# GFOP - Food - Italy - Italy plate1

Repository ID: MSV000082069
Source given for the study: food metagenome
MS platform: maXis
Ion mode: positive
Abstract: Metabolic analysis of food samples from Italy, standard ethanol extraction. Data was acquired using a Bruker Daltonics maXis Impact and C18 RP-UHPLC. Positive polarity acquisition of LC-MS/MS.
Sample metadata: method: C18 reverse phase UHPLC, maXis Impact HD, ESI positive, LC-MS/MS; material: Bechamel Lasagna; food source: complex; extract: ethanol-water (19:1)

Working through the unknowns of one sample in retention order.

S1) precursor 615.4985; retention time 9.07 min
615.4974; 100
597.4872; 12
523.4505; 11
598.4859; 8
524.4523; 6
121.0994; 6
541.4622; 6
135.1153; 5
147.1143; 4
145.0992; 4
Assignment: Tentative composition C39H67O5+.
Assigned peaks: 121.0994 C9H13+ | 135.1153 C10H15+ | 145.0992 C11H13+ | 523.4505 C36H59O2+ | 597.4872 C39H65O4+ | 615.4974 C39H67O5+ (precursor)

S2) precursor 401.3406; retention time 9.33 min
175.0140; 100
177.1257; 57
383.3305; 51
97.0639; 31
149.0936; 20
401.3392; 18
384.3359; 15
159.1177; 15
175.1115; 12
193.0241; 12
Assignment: The ion is C27H45O2+. Class: Steroids and steroid derivatives. Estimated probability 1.00.
Structure candidates for C27H44O2 [M+H]+, most likely first: 0.22 alfacalcidol, C=C1C(=CC=C2CCCC3(C)C2CCC3C(C)CCCC(C)C)CC(O)CC1O | 0.05 7-alpha-hydroxy-4-cholesten-3-one, CC(C)CCCC(C)C1CCC2C3C(O)CC4=CC(=O)CCC4(C)C3CCC12C | 0.04 7alpha-Hydroxy-4-cholesten-3-one, CC(C)CCCC(C)C1CCC2C3C(O)C=C4CC(=O)CCC4(C)C3CCC12C | 0.69 something else
Assigned peaks: 97.0639 C6H9O+ | 149.0936 C10H13O+ | 175.1115 C12H15O+ | 177.1257 C12H17O+ | 383.3305 C27H43O+ | 401.3392 C27H45O2+ (precursor)

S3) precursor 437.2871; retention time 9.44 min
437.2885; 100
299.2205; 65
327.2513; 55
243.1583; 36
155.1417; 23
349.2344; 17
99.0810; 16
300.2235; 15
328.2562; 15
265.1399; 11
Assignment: By mass alone: 99.0810 C6H11O+. No formula scored well. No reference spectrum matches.

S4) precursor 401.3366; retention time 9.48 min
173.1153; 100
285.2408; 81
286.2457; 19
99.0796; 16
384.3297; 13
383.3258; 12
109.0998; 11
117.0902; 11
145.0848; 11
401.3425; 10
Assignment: Tentative composition C22H45N2O4+. The call may need more than this one scan. Estimated probability 0.56.
Assigned peaks: 99.0796 C6H11O+ | 109.0998 C8H13+ | 117.0902 C6H13O2+ | 145.0848 C7H13O3+ | 173.1153 C9H17O3+ | 285.2408 C17H33O3+ | 383.3258 C22H43N2O3+

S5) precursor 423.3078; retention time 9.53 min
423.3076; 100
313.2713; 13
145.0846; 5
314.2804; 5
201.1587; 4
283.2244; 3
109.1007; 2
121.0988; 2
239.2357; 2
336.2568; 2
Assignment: By mass alone: 109.1007 C8H13+. Tentative formulas, best first: C23H44NaO5+ (score 0.10, explains 74%). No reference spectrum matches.

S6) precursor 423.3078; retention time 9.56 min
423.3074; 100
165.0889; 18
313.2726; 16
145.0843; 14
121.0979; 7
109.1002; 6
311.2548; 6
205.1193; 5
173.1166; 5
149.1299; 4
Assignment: Tentative composition C23H44NaO5+.
Assigned peaks: 109.1002 C8H13+ | 145.0843 C7H13O3+ | 165.0889 C10H13O2+ | 173.1166 C9H17O3+ | 313.2726 C19H37O3+ | 423.3074 C23H44NaO5+ (precursor)

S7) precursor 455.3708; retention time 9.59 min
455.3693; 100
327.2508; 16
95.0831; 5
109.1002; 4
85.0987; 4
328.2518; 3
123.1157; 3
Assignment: By mass alone: 123.1157 C9H15+, 109.1002 C8H13+. No formula scored well. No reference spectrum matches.

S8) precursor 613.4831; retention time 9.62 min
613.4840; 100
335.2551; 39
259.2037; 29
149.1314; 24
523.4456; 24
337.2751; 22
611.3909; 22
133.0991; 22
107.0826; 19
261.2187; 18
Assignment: By mass alone: 149.1314 C11H17+. No formula scored well. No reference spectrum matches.
